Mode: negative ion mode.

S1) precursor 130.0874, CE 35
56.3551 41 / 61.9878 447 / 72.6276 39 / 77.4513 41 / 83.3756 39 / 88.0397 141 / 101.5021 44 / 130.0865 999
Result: Ion formula C6H12NO2-; adduct and structure open. A better scan would help confirm this. Elutes at 128 s.

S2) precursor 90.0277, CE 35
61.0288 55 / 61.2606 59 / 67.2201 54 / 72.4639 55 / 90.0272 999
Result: Tentative composition C3H5O3-. What was isolated is the M+1 isotope of that ion. Elutes at 130 s.

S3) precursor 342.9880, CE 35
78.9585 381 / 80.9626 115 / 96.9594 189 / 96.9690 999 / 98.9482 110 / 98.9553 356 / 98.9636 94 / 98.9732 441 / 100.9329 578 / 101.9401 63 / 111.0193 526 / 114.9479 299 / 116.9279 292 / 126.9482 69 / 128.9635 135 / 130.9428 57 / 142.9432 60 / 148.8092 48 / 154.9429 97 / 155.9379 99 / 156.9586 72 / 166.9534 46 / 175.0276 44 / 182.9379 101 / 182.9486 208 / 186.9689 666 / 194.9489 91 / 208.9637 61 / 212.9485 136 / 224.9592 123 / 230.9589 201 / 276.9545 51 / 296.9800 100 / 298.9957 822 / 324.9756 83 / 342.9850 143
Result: Likely inorganic or metal-containing ion. Estimated probability 0.80. Elutes at 130 s.

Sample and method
Source: Homo sapiens
Acquired on: Thermo Fusion Tribrid Orbitrap
Preparation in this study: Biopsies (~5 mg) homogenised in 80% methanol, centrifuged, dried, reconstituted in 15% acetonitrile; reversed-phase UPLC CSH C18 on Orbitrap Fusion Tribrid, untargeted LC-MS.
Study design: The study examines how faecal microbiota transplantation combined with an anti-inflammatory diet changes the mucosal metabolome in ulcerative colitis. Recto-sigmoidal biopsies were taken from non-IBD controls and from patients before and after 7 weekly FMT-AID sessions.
Material: colon biopsy
Treatment: none (non-IBD control)
Clinical group: non-IBD control
Sample: sample source: Biopsy
Title: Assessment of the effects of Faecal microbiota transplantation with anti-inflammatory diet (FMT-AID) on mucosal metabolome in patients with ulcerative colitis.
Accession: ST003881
